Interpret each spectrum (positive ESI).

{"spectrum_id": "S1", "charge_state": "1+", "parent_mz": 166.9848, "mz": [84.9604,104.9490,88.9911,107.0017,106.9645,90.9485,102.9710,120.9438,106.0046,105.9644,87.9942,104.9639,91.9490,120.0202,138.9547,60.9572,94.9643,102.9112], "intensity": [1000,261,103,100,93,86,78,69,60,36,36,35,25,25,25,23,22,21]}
Likely inorganic or metal-containing ion. Eluted at 8.9 min.

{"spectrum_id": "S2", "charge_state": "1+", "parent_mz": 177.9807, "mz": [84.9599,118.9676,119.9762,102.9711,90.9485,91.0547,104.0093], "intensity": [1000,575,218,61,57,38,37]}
Likely inorganic or metal-containing ion. Eluted at 8.9 min.

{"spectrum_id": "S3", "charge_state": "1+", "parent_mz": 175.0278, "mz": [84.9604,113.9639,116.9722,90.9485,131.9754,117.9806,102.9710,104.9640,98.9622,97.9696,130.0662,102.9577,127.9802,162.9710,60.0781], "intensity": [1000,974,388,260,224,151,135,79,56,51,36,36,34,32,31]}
Likely inorganic or metal-containing ion. Eluted at 9.0 min.

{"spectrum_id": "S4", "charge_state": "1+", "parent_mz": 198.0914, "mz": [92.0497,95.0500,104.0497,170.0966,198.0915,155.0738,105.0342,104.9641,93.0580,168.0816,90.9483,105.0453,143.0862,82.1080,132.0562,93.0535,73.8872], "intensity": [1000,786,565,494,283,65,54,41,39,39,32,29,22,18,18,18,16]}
[M+H]+ of C13H11NO; best candidate, uncertain: N,N-diphenylformamide, O=CN(c1ccccc1)c1ccccc1. Eluted at 9.1 min.
Possible structures for C13H11NO [M+H]+ (probability): N,N-diphenylformamide, O=CN(c1ccccc1)c1ccccc1: 69%; none of these: 31%
Fragment ions: 198.0915: C13H12NO+ (precursor); 170.0966: C12H12N+; 105.0342: C7H5O+; 104.0497: C7H6N+; 95.0500: C6H7O+; 92.0497: C6H6N+

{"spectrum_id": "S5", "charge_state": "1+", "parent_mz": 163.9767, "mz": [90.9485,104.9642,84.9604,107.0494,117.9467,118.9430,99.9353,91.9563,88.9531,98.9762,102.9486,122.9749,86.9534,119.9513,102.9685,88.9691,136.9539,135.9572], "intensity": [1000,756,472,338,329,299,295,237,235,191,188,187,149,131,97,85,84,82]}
Likely inorganic or metal-containing ion. Eluted at 9.1 min.

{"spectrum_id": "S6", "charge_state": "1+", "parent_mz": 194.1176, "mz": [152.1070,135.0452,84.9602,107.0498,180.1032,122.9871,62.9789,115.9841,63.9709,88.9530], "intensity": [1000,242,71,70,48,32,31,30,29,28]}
Ion C11H16NO2+, likely [M+H]+ of C11H15NO2; structure open. This scan alone may not settle the call. Eluted at 9.2 min.
Fragment ions: 180.1032: C10H14NO2+; 152.1070: C9H14NO+; 135.0452: C8H7O2+; 107.0498: C7H7O+

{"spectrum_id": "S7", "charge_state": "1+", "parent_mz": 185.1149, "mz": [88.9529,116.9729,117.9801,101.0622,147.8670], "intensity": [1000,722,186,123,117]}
Likely inorganic or metal-containing ion. This scan alone may not settle the call. Eluted at 9.2 min.

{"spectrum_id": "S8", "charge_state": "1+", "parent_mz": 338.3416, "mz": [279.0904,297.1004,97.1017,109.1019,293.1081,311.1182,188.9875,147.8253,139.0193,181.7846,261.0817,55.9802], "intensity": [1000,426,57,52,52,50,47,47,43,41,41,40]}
By mass alone: 109.1019 C8H13+, 97.1017 C7H13+. No formula scored well. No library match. Eluted at 9.2 min.

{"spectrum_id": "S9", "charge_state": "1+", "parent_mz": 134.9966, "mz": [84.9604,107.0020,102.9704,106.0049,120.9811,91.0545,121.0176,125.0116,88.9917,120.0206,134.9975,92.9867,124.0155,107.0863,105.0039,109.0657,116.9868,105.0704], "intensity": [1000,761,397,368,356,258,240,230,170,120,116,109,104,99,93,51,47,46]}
Probably not a sample metabolite as such: calcium adduct ion, CaC2H7O4+. Eluted at 9.2 min.

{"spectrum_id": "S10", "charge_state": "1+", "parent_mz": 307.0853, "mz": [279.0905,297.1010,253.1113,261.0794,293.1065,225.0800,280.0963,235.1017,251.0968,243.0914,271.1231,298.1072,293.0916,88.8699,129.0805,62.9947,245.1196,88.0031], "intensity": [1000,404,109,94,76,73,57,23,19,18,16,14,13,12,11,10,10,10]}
Likely metal adduct ion. Eluted at 9.2 min.

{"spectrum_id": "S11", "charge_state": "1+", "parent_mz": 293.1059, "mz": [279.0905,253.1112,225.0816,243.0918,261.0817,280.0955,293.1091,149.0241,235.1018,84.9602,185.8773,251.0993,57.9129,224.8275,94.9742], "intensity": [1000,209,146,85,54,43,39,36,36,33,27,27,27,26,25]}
Likely metal adduct ion. Eluted at 9.2 min.

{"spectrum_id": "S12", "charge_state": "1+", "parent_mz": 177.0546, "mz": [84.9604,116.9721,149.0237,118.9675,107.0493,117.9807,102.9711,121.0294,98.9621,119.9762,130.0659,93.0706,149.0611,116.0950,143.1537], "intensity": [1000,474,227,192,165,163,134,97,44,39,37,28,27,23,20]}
Best ion formula, uncertain: C10H9O3+. Some main peaks are unassigned, so the spectrum may be mixed. Eluted at 9.2 min.

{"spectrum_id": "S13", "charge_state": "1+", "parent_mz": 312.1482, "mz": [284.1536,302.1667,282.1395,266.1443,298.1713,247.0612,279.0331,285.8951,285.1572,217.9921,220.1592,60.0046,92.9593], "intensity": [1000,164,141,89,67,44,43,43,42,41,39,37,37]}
Probably not a sample metabolite as such: calcium adduct ion, CaC14H26NO4+. Eluted at 9.3 min.

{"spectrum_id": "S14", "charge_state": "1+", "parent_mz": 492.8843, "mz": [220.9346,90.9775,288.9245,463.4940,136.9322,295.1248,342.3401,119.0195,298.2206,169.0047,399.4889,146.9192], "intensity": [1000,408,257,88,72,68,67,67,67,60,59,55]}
Likely inorganic or metal-containing ion. Eluted at 9.4 min.

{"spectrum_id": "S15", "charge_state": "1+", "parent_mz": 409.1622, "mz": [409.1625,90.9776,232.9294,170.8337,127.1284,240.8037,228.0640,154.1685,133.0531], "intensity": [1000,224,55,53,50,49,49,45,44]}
Best ion formula, uncertain: C22H26NaO6+. This scan alone may not settle the call. Eluted at 9.4 min.

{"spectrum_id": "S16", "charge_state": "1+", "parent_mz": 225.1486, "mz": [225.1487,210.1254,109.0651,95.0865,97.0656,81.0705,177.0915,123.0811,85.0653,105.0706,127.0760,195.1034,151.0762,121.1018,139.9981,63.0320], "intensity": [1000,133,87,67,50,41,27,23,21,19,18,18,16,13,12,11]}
Ion C13H21O3+, likely [M+H]+ of C13H20O3; structure open. Eluted at 9.4 min.
Fragment ions: 225.1487: C13H21O3+ (precursor); 195.1034: C11H15O3+; 177.0915: C11H13O2+; 151.0762: C9H11O2+; 127.0760: C7H11O2+; 123.0811: C8H11O+; 121.1018: C9H13+; 109.0651: C7H9O+; 105.0706: C8H9+; 97.0656: C6H9O+; 95.0865: C7H11+; 85.0653: C5H9O+; 81.0705: C6H9+

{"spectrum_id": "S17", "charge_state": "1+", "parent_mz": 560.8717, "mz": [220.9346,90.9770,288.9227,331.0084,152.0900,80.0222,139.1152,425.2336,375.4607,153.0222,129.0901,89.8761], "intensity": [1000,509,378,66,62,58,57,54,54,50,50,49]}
Likely inorganic or metal-containing ion. Eluted at 9.5 min.

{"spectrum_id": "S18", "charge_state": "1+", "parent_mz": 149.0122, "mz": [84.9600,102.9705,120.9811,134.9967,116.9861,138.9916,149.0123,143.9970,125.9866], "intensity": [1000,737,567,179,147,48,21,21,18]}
Likely inorganic or metal-containing ion. Eluted at 9.5 min.

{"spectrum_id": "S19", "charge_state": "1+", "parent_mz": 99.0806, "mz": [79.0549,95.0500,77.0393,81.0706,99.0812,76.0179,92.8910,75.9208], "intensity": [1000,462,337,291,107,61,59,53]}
Ion C6H11O+, likely [M+H]+ of C6H10O; structure open. Eluted at 9.5 min.

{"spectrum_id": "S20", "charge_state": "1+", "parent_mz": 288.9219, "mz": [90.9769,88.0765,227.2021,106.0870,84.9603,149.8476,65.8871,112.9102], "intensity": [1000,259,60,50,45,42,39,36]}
Likely inorganic or metal-containing ion. Eluted at 9.5 min.

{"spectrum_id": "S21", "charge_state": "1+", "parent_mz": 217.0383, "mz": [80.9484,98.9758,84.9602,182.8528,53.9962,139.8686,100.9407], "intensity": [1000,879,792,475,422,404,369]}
Likely inorganic or metal-containing ion. Eluted at 9.5 min.

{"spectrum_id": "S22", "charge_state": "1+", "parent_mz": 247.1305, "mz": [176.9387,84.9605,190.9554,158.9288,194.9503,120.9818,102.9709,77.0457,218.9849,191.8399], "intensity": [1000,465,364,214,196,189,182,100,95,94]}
Ion formula C13H20NaO3+; adduct and structure open. Another ion of the same compound would help confirm this. Some main peaks are unassigned, so the spectrum may be mixed. Eluted at 9.5 min.

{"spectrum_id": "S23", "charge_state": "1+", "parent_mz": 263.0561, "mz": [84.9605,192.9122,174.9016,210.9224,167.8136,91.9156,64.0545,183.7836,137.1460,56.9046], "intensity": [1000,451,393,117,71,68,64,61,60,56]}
Likely inorganic or metal-containing ion. Eluted at 9.5 min.

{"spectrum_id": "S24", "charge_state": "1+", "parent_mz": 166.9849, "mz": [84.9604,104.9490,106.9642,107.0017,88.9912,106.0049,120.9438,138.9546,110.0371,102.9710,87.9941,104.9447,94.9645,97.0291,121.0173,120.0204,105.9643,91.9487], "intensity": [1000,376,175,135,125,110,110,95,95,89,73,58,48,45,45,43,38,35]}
Likely inorganic or metal-containing ion. Eluted at 9.5 min.

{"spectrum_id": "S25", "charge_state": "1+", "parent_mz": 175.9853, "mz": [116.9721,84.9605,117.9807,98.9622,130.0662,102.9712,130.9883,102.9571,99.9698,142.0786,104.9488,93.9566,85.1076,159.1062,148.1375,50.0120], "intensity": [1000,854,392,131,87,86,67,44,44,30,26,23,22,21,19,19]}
Likely inorganic or metal-containing ion. Eluted at 9.5 min.

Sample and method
Instrument: Thermo Fusion
Sample: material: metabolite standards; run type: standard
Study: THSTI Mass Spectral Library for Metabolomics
Tags: metabolomics, standards
